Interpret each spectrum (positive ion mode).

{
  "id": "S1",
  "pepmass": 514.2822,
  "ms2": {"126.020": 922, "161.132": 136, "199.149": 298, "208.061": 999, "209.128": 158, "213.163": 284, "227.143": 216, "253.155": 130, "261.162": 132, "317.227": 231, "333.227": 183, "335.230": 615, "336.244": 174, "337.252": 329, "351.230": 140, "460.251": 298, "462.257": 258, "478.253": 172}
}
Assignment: [M+H]+ of C26H43NO7S; best candidate, uncertain: 7-oxo-taurodeoxycholate, CC(CCC(=O)NCCS(=O)(=O)O)C1CCC2C3C(=O)CC4CC(O)CCC4(C)C3CC(O)C12C. Likely class: Steroids and steroid derivatives. A better scan would help confirm this. Elutes at 239 s.
Peak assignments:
460.251 C26H38NO4S+ (3 H2O lost)
351.230 C24H31O2+
333.227 C17H33O6+
261.162 C20H21+
227.143 C16H19O+
213.163 C16H21+
208.061 C10H10NO4+
199.149 C12H23S+
161.132 C12H17+
126.020 C2H8NO3S+
Structure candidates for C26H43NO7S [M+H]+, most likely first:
7-oxo-taurodeoxycholate, CC(CCC(=O)NCCS(=O)(=O)O)C1CCC2C3C(=O)CC4CC(O)CCC4(C)C3CC(O)C12C: 65%
other: 35%

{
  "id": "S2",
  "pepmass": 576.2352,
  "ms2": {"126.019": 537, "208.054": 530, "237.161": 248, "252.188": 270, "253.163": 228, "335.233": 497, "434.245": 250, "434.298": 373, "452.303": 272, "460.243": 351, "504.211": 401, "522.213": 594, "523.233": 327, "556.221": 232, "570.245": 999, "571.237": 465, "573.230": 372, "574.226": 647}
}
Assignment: Tentative composition C26H44KNNaO7S+. Another ion of the same compound would help confirm this. Elutes at 239 s.
Peak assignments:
253.163 C11H25O6+
208.054 C9H15KNS+
126.019 C5H4NO3+

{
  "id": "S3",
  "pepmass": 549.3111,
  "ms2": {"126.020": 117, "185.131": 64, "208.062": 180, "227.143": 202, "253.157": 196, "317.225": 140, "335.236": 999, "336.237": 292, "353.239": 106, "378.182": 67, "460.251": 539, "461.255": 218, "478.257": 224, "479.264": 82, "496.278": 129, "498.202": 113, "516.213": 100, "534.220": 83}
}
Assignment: Tentative composition C27H49O9S+. Another ion of the same compound would help confirm this. Elutes at 240 s.
Peak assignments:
479.264 C23H43O8S+ (C4H6O lost)
335.236 C24H31O+
253.157 C18H21O+
185.131 C14H17+

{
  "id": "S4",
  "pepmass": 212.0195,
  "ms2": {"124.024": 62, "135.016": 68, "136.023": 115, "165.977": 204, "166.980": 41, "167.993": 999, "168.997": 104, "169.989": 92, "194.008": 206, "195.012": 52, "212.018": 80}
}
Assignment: Likely 2-(1,3-benzothiazol-2-ylsulfanyl)ethanol, OCCSc1nc2ccccc2s1 (C9H9NOS2, [M+H]+). Likely class: Benzothiazoles. Elutes at 247 s.
Peak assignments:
212.018 precursor
194.008 C9H8NS2+ (H2O lost)
167.993 C7H6NS2+ (C2H4O lost)
165.977 C7H4NS2+ (C2H6O lost)
Structure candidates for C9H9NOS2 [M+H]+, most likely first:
2-(1,3-benzothiazol-2-ylsulfanyl)ethanol, OCCSc1nc2ccccc2s1: 71%
1-(1,3-benzothiazol-2-ylsulfanyl)ethanol, CC(O)Sc1nc2ccccc2s1: 3%
2-(2,1-benzothiazol-3-ylsulfanyl)ethanol, OCCSc1snc2ccccc12: 3%
other: 23%

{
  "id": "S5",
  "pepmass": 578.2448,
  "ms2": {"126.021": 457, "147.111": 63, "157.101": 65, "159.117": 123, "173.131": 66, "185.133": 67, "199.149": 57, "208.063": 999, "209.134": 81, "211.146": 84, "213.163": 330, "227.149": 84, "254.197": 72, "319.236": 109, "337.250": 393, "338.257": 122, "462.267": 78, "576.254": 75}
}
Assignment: Ion C26H44NO9S2+, likely [M+H]+ of C26H43NO9S2; structure open. Likely class: Steroids and steroid derivatives. A better scan would help confirm this. Elutes at 250 s.
Peak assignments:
337.250 C24H33O+
213.163 C16H21+
211.146 C16H19+
209.134 C13H21S+
208.063 C7H14NO4S+
199.149 C12H23S+
185.133 C14H17+
173.131 C13H17+
159.117 C12H15+
157.101 C12H13+
126.021 C2H8NO3S+
Structure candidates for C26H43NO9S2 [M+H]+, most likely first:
CC(CCC(=O)NCCS(=O)(=O)O)C1CCC2C3CCC4CC(OS(=O)(=O)O)CCC4(C)C3CC(=O)C12C (in silico): 12%
other: 88%

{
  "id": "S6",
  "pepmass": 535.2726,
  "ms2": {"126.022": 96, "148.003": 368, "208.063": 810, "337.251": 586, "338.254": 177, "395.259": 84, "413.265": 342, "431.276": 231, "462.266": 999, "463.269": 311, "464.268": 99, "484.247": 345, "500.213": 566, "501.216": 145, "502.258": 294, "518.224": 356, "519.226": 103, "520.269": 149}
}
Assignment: Tentative composition C27H44NaO7S+. Another ion of the same compound would help confirm this. Elutes at 259 s.

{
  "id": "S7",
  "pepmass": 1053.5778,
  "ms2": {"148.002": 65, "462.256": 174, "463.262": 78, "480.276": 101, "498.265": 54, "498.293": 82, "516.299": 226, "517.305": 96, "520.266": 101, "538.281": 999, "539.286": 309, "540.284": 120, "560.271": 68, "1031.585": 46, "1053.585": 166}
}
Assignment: The ion is C52H90N2NaO14S2+. Much of the strong signal is not assigned to this ion. Elutes at 262 s.

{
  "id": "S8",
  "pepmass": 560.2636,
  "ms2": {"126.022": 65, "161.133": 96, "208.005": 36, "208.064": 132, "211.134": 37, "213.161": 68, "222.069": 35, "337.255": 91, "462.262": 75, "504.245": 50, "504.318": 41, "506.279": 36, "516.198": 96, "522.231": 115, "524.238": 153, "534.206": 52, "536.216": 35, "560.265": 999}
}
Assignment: Fragments with one fitting formula: 161.133 C12H17+. Elutes at 265 s.

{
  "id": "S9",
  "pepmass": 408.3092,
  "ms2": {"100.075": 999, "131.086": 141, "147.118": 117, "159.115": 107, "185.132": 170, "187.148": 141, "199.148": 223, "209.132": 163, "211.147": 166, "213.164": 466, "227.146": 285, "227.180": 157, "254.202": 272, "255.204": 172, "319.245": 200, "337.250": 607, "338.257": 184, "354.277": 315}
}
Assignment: [M+H]+ of C24H41NO4; a weak lead is CC(CCC(N)=O)C1CCC2C3C(O)CC4CC(O)CCC4(C)C3CC(O)C12C or something close to it. Likely class: Steroids and steroid derivatives. Elutes at 276 s.
Peak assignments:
354.277 C24H36NO+ (3 H2O lost)
337.250 C24H33O+ (H9NO3 lost)
213.164 C16H21+
211.147 C16H19+
209.132 C16H17+
199.148 C15H19+
187.148 C14H19+
185.132 C14H17+
159.115 C12H15+
131.086 C10H11+
100.075 C5H10NO+
Structure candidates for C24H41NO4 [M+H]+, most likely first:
CC(CCC(N)=O)C1CCC2C3C(O)CC4CC(O)CCC4(C)C3CC(O)C12C: 26%
CC(CCC(N)=O)C1C(O)CC2C3C(O)CC4CC(O)CCC4(C)C3CCC21C (in silico): 6%
CC(CCC(=O)O)C1CCC2C3C(O)CC4CC(N)CCC4(C)C3CC(O)C12C: 3%
other: 65%

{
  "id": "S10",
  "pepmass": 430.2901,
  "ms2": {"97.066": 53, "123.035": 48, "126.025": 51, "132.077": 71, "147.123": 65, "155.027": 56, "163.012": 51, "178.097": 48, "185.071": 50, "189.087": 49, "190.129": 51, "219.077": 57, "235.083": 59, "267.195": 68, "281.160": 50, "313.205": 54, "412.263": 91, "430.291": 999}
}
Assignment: Tentative composition C26H40NO4+. A better scan would help confirm this. Elutes at 276 s.

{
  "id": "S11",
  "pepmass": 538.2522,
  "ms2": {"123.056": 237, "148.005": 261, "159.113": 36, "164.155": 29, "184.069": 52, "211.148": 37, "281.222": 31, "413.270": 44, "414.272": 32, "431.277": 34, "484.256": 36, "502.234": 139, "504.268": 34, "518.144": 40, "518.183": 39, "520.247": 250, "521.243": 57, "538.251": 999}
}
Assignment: Precursor loses 2 H2O to 502.234. Elutes at 284 s.

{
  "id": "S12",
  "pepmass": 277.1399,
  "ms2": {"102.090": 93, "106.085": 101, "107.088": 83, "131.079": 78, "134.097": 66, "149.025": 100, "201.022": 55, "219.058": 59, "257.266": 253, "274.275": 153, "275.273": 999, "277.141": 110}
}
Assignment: Tentative composition C16H21O4+. A better scan would help confirm this. Much of the strong signal is not assigned to this ion. Elutes at 288 s.

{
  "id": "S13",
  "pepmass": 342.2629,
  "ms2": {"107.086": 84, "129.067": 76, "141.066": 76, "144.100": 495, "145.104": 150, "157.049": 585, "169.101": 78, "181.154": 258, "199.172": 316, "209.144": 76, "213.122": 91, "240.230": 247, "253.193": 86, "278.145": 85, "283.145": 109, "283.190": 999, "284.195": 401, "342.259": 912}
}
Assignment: Tentative composition C19H36NO4+. Likely class: Fatty Acyls. Elutes at 290 s.
Peak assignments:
342.259 precursor
283.190 C16H27O4+ (C3H9N lost)
253.193 C19H25+ (H11NO4 lost)
240.230 C15H30NO+
169.101 C13H13+
157.049 C7H9O4+
107.086 C8H11+

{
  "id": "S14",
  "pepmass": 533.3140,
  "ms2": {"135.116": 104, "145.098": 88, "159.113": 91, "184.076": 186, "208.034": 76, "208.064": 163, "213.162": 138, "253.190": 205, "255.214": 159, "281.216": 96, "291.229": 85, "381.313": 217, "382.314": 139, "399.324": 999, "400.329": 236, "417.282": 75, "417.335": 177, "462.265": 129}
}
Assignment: Ion C27H49O8S+, likely [M+H]+ of C27H48O8S; structure open. Likely class: Steroids and steroid derivatives. Elutes at 290 s.
Peak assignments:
417.335 C24H49O3S+
399.324 C24H47O2S+
291.229 C19H31O2+
255.214 C16H31S+
213.162 C16H21+
135.116 C10H15+
Structure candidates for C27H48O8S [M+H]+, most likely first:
5b-Cyprinol sulfate, CC(CCCC(CO)COS(=O)(=O)O)C1CCC2C3C(O)CC4CC(O)CCC4(C)C3CC(O)C12C: 8%
CC(C)C(O)CCC(C)C1CC(OS(=O)(=O)O)C2C3CC(O)C4(O)CC(O)CCC4(C)C3CCC12C: 7%
CC(COS(=O)(=O)O)C(O)CCC(C)C1CCC2C3C(O)CC4CC(O)CCC4(C)C3CC(O)C12C: 3%
other: 82%

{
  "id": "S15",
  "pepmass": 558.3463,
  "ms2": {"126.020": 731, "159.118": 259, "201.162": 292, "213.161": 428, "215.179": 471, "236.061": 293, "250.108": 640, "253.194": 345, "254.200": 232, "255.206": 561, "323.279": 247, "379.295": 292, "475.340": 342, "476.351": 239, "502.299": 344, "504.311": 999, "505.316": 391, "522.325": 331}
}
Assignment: [M+H]+ of C29H51NO7S; a weak lead is CC(CCCC(C)C1CCC2C3C(O)CC4CC(O)CCC4(C)C3CC(O)C12C)C(=O)NCCS(=O)(=O)O or something close to it. Likely class: Steroids and steroid derivatives. A better scan would help confirm this. Elutes at 290 s.
Peak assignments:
522.325 C29H48NO5S+ (2 H2O lost)
504.311 C29H46NO4S+ (3 H2O lost)
379.295 C27H39O+
253.194 C19H25+
250.108 C10H20NO4S+
215.179 C16H23+
213.161 C16H21+
201.162 C15H21+
159.118 C9H19S+
126.020 C2H8NO3S+
Structure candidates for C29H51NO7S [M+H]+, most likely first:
CC(CCC(O)C(C)C1CCC2C3CCC4CC(O)CCC4(C)C3CC(O)C12C)C(=O)NCCS(=O)(=O)O (in silico): 6%
CC(CCC(O)C(C)C1CCC2C3C(O)CC4CC(O)CCC4(C)C3CCC12C)C(=O)NCCS(=O)(=O)O (in silico): 4%
CC(CCCC(C)C1CCC2C3C(O)CC4CC(O)CCC4(C)C3CC(O)C12C)C(=O)NCCS(=O)(=O)O: 3%
other: 87%

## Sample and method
Source given for the study: animalia
Instrument: maXis
Preparation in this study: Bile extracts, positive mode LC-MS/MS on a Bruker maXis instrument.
Material: bile
Method: positive mode LC-MS/MS, maXis
Title: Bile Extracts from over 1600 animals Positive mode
Tags: Bile Acids, Animals, Bile Salts
